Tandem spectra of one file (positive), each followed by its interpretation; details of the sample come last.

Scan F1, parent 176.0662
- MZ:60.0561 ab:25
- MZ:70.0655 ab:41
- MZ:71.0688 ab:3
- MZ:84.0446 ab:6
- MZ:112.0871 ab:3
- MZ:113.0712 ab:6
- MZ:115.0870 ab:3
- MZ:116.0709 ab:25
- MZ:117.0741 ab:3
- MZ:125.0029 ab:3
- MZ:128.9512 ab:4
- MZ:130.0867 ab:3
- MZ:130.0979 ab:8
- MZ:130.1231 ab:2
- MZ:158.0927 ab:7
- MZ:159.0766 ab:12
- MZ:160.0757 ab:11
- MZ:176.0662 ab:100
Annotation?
Tentative composition C5H10N3O4+. This scan alone may not settle the call. (p = 0.71). RT = 22 s.
Assigned peaks: 176.0662 = C5H10N3O4+ precursor | 84.0446 = C4H6NO+ | 70.0655 = C4H8N+
Ranked candidates for C5H9N3O4 [M+H]+: Guanidinosuccinate, N=C(N)NC(CC(=O)O)C(=O)O, p=43% | something else, p=57%

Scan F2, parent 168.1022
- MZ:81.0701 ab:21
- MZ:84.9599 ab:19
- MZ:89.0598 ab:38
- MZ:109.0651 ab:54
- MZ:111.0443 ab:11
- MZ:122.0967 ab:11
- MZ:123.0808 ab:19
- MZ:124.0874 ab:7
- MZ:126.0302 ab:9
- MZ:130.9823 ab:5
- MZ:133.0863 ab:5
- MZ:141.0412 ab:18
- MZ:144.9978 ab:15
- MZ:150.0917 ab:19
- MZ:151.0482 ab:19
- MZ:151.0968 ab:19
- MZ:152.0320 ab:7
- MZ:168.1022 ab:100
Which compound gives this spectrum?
Ion C9H14NO2+, likely [M+H]+ of C9H13NO2; structure open. (p = 0.79). RT = 23 s.
Assigned peaks: 168.1022 = C9H14NO2+ precursor | 150.0917 = C9H12NO+ | 123.0808 = C8H11O+ | 122.0967 = C8H12N+ | 111.0443 = C6H7O2+ | 109.0651 = C7H9O+ | 81.0701 = C6H9+
Ranked candidates for C9H13NO2 [M+H]+: Azaspirodecanedione, O=C1CC2(CCCC2)CC(=O)N1, p=45% | something else, p=55%

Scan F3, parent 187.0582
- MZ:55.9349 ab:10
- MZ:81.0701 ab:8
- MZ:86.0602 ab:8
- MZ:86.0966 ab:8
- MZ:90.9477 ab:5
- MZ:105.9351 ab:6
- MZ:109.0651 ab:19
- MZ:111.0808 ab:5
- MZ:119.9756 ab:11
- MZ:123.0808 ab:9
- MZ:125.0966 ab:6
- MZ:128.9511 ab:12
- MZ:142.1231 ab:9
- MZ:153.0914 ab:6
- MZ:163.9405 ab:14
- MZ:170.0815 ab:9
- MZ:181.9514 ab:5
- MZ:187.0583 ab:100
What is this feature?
Formula: undetermined. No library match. RT = 23 s
